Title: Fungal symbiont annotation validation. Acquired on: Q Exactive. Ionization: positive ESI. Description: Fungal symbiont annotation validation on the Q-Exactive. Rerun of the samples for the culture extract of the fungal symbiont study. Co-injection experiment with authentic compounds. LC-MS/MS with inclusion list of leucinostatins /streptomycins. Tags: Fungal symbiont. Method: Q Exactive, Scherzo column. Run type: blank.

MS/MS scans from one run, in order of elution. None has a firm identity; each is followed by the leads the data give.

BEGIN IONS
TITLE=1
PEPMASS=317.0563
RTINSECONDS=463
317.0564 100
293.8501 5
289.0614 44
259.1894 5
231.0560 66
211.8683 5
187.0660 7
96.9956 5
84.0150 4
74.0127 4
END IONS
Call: Neutral losses: CO to 289.0614, C3H2O3 to 231.0560. Formula: undetermined. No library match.

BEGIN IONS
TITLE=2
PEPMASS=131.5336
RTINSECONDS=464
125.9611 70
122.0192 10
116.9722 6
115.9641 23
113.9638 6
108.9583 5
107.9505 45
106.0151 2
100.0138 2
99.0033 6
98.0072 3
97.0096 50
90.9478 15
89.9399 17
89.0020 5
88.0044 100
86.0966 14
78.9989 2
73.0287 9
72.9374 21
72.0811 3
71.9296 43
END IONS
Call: Likely inorganic or metal-containing ion. A better scan would help confirm this.

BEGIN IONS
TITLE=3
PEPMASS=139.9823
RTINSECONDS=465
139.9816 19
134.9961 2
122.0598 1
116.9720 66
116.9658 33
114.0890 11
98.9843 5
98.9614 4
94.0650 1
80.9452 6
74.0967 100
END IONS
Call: Likely inorganic or metal-containing ion.

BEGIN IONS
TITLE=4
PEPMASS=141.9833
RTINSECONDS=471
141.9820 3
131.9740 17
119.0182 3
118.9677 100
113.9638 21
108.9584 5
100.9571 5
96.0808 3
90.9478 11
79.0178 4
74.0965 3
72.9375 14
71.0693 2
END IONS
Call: Likely inorganic or metal-containing ion.

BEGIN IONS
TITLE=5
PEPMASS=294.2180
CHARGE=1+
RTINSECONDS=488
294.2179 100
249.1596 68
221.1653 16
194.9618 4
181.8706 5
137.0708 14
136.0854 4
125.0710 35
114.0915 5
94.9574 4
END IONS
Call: Neutral losses: C2H7N to 249.1596. Ranked ion formulas (unconfirmed): C16H28N3O2+ 0.75. If C16H28N3O2+: assigned ions: 249.1596 C14H21N2O2+, 221.1653 C13H21N2O+, 137.0708 C7H9N2O+, 125.0710 C6H9N2O+, 114.0915 C6H12NO+. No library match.

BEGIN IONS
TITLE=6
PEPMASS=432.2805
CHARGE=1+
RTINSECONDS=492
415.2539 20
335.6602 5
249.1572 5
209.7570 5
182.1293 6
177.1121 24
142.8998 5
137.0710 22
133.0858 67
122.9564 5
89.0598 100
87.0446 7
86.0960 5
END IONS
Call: Likely Nonaethylene glycol, OCCOCCOCCOCCOCCOCCOCCOCCOCCO (C18H38O10, [M+NH4]+). Likely class: Organooxygen compounds.
Chance of each structure for C18H38O10 [M+NH4]+: Nonaethylene glycol, OCCOCCOCCOCCOCCOCCOCCOCCOCCO (85%); not listed (15%)
Peak assignments: 87.0446: C4H7O2+; 89.0598: C4H9O2+ (*CCOCCO); 133.0858: C6H13O3+ (*CCOCCOCCO); 177.1121: C8H17O4+ (*CCOCCOCCOCCO); 415.2539: C18H39O10+

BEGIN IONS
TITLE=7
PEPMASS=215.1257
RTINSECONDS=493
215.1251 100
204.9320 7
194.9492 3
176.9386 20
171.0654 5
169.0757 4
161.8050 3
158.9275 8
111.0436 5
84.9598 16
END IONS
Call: Likely inorganic or metal-containing ion.

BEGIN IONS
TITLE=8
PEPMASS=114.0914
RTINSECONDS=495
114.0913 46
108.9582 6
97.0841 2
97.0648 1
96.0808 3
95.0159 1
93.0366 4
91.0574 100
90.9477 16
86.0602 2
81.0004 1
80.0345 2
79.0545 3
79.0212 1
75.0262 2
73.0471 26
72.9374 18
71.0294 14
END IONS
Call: Ion formula probably C6H12NO+. The call may need more than this one scan. Some main peaks are unassigned, so the spectrum may be mixed.

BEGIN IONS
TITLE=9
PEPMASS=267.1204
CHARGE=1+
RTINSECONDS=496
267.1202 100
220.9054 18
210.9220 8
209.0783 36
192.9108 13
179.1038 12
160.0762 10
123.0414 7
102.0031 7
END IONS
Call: Ion formula C12H20NaO5+; adduct and structure open. A better scan would help confirm this.

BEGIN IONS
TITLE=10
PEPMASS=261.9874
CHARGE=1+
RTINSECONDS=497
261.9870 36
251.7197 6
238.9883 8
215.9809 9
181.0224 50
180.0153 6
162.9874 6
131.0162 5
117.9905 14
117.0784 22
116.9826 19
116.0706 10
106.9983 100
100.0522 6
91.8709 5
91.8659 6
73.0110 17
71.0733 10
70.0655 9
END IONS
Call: Formula: undetermined. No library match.

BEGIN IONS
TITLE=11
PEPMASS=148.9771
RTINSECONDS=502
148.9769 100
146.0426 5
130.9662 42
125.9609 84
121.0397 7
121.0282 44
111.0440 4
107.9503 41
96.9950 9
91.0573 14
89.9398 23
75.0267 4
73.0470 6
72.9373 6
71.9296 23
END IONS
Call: Reads as iron adduct ion (FeC2H7NO3+).

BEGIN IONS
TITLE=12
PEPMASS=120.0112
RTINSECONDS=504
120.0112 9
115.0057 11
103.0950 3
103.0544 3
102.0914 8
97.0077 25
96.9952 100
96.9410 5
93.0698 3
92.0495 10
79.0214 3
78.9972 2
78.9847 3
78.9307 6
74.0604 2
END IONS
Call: Formula: undetermined. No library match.

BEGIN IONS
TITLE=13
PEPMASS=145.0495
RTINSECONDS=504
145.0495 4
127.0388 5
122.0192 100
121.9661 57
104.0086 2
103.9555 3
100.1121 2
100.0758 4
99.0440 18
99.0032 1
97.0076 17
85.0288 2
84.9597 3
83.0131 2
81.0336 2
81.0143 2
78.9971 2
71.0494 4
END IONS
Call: Ion formula C6H9O4+; adduct and structure open. Some main peaks are unassigned, so the spectrum may be mixed.

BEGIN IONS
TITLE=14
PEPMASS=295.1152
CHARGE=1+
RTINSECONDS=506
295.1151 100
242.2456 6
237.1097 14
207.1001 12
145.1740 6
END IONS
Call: Ion formula probably C13H20NaO6+.
Peak assignments: 207.1001: C10H16NaO3+; 237.1097: C11H18NaO4+; 295.1151: C13H20NaO6+ precursor

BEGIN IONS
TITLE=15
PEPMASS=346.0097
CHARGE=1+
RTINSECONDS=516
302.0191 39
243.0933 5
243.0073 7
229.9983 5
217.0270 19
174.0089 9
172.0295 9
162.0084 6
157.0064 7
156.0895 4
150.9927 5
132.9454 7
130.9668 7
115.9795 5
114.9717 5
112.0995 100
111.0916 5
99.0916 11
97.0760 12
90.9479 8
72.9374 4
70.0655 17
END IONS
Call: Neutral losses: CO2 to 302.0191. Formula: undetermined. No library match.
